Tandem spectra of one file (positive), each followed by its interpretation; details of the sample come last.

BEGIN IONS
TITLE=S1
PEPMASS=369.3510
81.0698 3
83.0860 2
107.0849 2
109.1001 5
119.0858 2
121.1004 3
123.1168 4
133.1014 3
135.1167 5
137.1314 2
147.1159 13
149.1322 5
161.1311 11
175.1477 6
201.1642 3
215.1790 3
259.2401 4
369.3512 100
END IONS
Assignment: Peaks explained: 175.1477 C13H19+, 147.1159 C11H15+. Tentatively Cholesterol, CC(C)CCCC(C)C1CCC2C3CC=C4CC(O)CCC4(C)C3CCC12C or a related isomer (C27H46O, [M+H-H2O]+). Likely class: Steroids and steroid derivatives. tR 13.3 min.
Ranked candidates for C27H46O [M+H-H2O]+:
  Cholesterol, CC(C)CCCC(C)C1CCC2C3CC=C4CC(O)CCC4(C)C3CCC12C, p=0.30
  not listed, p=0.70

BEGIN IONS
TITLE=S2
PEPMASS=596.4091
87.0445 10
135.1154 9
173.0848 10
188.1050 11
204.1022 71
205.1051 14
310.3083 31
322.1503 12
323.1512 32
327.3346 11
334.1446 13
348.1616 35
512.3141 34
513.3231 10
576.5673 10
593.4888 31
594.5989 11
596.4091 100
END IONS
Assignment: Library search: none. No formula scored well. Low-mass fragments fit 87.0445 C4H7O2+. tR 13.3 min.

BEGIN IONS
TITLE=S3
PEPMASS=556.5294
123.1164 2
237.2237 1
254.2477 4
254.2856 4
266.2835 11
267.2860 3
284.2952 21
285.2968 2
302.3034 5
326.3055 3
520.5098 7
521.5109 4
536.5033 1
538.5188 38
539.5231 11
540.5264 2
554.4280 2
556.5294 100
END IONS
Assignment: Fragments: 538.5188 C34H68NO3+, 284.2952 C18H38NO+, 266.2835 C18H36N+. Likely the lipid Cer 34:0;O3 (C34H69NO4, [M+H]+). tR 13.2 min.

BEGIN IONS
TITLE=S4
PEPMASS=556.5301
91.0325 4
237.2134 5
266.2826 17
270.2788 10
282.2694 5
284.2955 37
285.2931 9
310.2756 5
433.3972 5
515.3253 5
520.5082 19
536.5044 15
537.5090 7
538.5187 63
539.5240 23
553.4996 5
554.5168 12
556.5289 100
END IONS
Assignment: Main product ions: 538.5187 C34H68NO3+, 520.5082 C34H66NO2+, 270.2788 C17H36NO+. Ion C34H70NO4+, likely [M+H]+ of C34H69NO4; structure open. tR 13.2 min.

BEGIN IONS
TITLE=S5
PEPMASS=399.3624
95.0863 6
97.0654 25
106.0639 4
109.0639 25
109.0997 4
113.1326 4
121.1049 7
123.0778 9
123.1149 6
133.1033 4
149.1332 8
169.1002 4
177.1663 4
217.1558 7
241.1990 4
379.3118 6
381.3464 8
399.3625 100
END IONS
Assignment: Fragments: 109.0639 C7H9O+, 97.0654 C6H9O+. Ion C28H47O+, likely [M+H]+ of C28H46O; structure open. tR 13.3 min.

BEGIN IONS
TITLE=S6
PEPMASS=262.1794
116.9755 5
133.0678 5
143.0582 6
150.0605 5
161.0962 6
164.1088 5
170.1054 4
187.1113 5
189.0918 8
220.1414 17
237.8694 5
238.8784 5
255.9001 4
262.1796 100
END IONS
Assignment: Tentative composition C16H24NO2+. This scan alone may not settle the call. tR 13.4 min.

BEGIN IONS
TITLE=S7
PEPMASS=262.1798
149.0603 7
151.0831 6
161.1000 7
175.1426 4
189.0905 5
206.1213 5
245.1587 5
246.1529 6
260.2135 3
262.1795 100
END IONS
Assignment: Peaks explained: 189.0905 C12H13O2+, 149.0603 C9H9O2+. Composition C16H24NO2+; not identified further. tR 13.2 min.

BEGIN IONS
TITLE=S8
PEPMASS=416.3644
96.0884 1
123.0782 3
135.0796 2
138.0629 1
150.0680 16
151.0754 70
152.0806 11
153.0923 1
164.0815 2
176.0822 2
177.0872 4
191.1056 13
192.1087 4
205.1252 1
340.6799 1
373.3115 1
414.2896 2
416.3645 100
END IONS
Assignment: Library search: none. Candidate ion formulas, none certain: C24H51NO2P+ 0.12. Low-mass fragments fit 151.0754 C9H11O2+. tR 13.2 min.

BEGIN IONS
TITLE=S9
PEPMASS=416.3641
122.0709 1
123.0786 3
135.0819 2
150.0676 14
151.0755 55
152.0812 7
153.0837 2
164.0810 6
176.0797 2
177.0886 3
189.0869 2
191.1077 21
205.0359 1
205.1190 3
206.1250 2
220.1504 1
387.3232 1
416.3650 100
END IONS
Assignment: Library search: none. No formula scored well. Low-mass fragments fit 164.0810 C8H10N3O+, 151.0755 C9H11O2+. tR 13.3 min.

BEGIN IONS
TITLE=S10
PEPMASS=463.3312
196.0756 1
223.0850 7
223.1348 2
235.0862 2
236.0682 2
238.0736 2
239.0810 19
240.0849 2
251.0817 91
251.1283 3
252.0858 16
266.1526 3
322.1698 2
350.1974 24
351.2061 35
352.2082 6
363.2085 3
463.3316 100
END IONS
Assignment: Peaks explained: 351.2061 C22H27N2O2+, 251.0817 C15H11N2O2+, 239.0810 C14H11N2O2+. Tentatively 1,4-bis(octylamino)anthracene-9,10-dione, CCCCCCCCNc1ccc(NCCCCCCCC)c2c1C(=O)c1ccccc1C2=O or a related isomer (C30H42N2O2, [M+H]+). Likely class: Anthracenes. tR 13.2 min.
Ranked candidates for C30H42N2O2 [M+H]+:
  1,4-bis(octylamino)anthracene-9,10-dione, CCCCCCCCNc1ccc(NCCCCCCCC)c2c1C(=O)c1ccccc1C2=O, p=0.26
  1,4-bis(2-ethylhexylamino)anthracene-9,10-dione, CCCCC(CC)CNc1ccc(NCC(CC)CCCC)c2c1C(=O)c1ccccc1C2=O, p=0.26
  not listed, p=0.48

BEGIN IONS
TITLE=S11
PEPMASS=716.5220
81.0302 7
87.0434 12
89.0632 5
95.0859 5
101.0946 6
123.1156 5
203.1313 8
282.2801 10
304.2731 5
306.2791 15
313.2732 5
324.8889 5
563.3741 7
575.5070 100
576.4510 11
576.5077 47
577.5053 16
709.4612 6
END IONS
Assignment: Peaks explained: 313.2732 C19H37O3+, 306.2791 C20H36NO+, 95.0859 C7H11+, 87.0434 C4H7O2+. Composition C39H75NO8P+; not identified further. tR 13.5 min.

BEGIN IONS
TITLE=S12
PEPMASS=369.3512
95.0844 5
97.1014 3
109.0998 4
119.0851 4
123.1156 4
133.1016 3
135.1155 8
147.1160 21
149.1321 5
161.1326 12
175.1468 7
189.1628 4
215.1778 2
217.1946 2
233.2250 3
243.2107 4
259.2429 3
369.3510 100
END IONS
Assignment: Assigned ions: 175.1468 C13H19+, 161.1326 C12H17+, 147.1160 C11H15+. Tentatively Cholesterol, CC(C)CCCC(C)C1CCC2C3CC=C4CC(O)CCC4(C)C3CCC12C or a related isomer (C27H46O, [M+H-H2O]+). Likely class: Steroids and steroid derivatives. tR 13.3 min.
Ranked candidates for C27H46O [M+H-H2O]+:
  Cholesterol, CC(C)CCCC(C)C1CCC2C3CC=C4CC(O)CCC4(C)C3CCC12C, p=0.30
  not listed, p=0.70

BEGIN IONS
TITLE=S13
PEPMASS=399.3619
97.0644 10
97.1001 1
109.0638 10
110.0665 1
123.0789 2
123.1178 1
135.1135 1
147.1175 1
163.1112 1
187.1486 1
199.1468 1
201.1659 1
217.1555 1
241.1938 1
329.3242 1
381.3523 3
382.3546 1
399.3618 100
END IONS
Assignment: Ion C28H47O+, likely [M+H]+ of C28H46O; structure open. Likely class: Steroids and steroid derivatives. This scan alone may not settle the call. tR 13.4 min.
Ranked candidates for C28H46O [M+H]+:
  CCC(C)CCCC(C)C1CCC2C3CCC4=CC(=O)CCC4(C)C3CCC12C, p=0.18
  campest-4-en-3-one, CC(C)C(C)CCC(C)C1CCC2C3CCC4=CC(=O)CCC4(C)C3CCC12C, p=0.08
  CC(C)CCCC(C)C1CCC2C3C(C)CC4=CC(=O)CCC4(C)C3CCC12C, p=0.03
  CCC(CCCC(C)C)C1CCC2C3CCC4=CC(=O)CCC4(C)C3CCC12C, p=0.03
  not listed, p=0.68

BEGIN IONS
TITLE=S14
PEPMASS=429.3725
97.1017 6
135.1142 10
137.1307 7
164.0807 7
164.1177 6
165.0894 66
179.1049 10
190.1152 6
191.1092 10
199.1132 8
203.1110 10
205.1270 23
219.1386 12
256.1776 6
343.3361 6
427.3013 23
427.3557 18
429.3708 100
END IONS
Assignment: Fragment formulas: 343.3361 C25H43+, 97.1017 C7H13+. Composition C29H49O2+; not identified further. tR 13.3 min.

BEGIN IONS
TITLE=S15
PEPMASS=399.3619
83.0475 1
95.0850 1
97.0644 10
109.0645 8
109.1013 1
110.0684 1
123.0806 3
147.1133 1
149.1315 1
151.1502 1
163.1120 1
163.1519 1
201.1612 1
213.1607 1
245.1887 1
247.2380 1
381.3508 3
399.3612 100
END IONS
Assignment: Fragment formulas: 109.0645 C7H9O+, 97.0644 C6H9O+. [M+H]+ of C28H46O; best candidate, uncertain: campest-4-en-3-one, CC(C)C(C)CCC(C)C1CCC2C3CCC4=CC(=O)CCC4(C)C3CCC12C. Likely class: Steroids and steroid derivatives. tR 13.4 min.
Ranked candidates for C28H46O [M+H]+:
  campest-4-en-3-one, CC(C)C(C)CCC(C)C1CCC2C3CCC4=CC(=O)CCC4(C)C3CCC12C, p=0.66
  CCC(C)CCCC(C)C1CCC2C3CCC4=CC(=O)CCC4(C)C3CCC12C, p=0.03
  not listed, p=0.31

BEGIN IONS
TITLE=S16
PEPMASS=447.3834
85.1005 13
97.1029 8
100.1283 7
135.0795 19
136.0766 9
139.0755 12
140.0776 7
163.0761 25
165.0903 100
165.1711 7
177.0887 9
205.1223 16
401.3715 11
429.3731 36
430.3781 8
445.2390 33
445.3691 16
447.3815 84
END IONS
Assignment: Tentative composition C29H51O3+. This ion alone may not settle the call. tR 13.3 min.

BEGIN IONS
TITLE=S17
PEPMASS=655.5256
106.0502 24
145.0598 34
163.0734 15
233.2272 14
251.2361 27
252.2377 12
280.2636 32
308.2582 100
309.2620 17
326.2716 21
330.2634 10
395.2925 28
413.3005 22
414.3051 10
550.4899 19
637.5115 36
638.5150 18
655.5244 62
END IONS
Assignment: Ion C37H71N2O7+, likely [M+H]+ of C37H70N2O7; structure open. Likely class: Carboxylic acids and derivatives. tR 13.2 min.
Ranked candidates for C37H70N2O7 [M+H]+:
  CC(C)CCCCCCCCCCCC(=O)OC(CCCCCCCCCCCC(C)C)CC(=O)NCC(=O)NC(CO)C(=O)O, p=0.30
  NAGlySer 15:0/17:0, CCCCCCCCCCCCCCC(=O)OC(CCCCCCCC)CCCCCCCC(=O)NCC(=O)NC(CO)C(=O)O, p=0.05
  not listed, p=0.65

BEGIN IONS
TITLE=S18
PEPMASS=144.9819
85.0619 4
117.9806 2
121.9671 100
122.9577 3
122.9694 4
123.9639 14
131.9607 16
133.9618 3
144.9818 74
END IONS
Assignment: Likely inorganic or metal-containing ion. tR 13.2 min.

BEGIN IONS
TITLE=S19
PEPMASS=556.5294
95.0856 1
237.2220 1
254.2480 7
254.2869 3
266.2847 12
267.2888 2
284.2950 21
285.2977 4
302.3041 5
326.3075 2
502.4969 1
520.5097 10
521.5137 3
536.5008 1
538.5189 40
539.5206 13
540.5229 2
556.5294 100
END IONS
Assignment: Main product ions: 538.5189 C34H68NO3+, 284.2950 C18H38NO+. Likely the lipid Cer 34:0;O3 (C34H69NO4, [M+H]+). tR 13.2 min.

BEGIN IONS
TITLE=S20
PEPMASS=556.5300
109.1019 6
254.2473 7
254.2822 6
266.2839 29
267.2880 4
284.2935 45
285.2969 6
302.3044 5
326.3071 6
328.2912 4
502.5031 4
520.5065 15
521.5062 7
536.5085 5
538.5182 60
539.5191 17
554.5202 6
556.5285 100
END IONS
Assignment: Ion C34H70NO4+, likely [M+H]+ of C34H69NO4; structure open. Likely class: Sphingolipids. This scan alone may not settle the call. tR 13.3 min.

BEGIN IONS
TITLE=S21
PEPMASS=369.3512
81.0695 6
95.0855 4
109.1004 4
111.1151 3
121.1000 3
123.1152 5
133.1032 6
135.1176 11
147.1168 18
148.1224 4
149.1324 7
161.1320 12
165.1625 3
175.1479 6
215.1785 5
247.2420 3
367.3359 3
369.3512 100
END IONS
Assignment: Fragments: 161.1320 C12H17+, 147.1168 C11H15+. Tentatively Cholesterol, CC(C)CCCC(C)C1CCC2C3CC=C4CC(O)CCC4(C)C3CCC12C or a related isomer (C27H46O, [M+H-H2O]+). Likely class: Steroids and steroid derivatives. tR 13.3 min.
Ranked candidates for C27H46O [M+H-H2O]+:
  Cholesterol, CC(C)CCCC(C)C1CCC2C3CC=C4CC(O)CCC4(C)C3CCC12C, p=0.30
  not listed, p=0.70

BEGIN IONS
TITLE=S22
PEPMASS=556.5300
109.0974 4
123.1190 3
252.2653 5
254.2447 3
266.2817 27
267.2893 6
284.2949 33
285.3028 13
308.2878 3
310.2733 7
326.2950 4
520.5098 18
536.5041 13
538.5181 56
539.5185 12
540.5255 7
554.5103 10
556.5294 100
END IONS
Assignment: Likely the lipid Cer 34:0;O3 (C34H69NO4, [M+H]+). This scan alone may not settle the call. tR 13.2 min.

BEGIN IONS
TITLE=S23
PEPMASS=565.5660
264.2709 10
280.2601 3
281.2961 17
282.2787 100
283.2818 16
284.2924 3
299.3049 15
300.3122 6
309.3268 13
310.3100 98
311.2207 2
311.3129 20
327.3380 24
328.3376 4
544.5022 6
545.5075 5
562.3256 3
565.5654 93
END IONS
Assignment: Fragments: 310.3100 C20H40NO+, 282.2787 C18H36NO+. Tentatively N-[2-(hexadecanoylamino)ethyl]octadecanamide, CCCCCCCCCCCCCCCCCC(=O)NCCNC(=O)CCCCCCCCCCCCCCC or a related isomer (C36H72N2O2, [M+H]+). tR 13.4 min.
Ranked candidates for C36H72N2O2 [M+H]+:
  N-[2-(hexadecanoylamino)ethyl]octadecanamide, CCCCCCCCCCCCCCCCCC(=O)NCCNC(=O)CCCCCCCCCCCCCCC, p=0.42
  not listed, p=0.58

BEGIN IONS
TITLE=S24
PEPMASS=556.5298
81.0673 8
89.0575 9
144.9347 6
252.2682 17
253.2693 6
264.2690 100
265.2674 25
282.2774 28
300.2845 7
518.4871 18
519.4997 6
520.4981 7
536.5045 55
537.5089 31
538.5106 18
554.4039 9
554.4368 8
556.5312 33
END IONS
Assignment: Likely the lipid Cer 34:0;O3 (C34H69NO4, [M+H]+). This scan alone may not settle the call. tR 13.4 min.

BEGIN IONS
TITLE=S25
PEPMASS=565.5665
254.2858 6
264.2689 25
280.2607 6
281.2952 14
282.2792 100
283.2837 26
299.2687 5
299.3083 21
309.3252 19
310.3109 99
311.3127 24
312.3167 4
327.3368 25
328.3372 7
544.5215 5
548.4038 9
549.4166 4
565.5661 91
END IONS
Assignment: Assigned ions: 327.3368 C20H43N2O+, 310.3109 C20H40NO+, 309.3252 C20H41N2+, 282.2792 C18H36NO+, 281.2952 C18H37N2+, 264.2689 C18H34N+. Tentatively N-[2-(hexadecanoylamino)ethyl]octadecanamide, CCCCCCCCCCCCCCCCCC(=O)NCCNC(=O)CCCCCCCCCCCCCCC or a related isomer (C36H72N2O2, [M+H]+). tR 13.4 min.
Ranked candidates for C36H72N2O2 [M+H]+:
  N-[2-(hexadecanoylamino)ethyl]octadecanamide, CCCCCCCCCCCCCCCCCC(=O)NCCNC(=O)CCCCCCCCCCCCCCC, p=0.41
  not listed, p=0.59

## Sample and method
Organism: Mus musculus
Acquired on: Bruker impact HD (Q-TOF)
Sample: time: embryonic day 15.5
Dataset: Maternal and fetal metabolites during MIA (mosue) E15.5
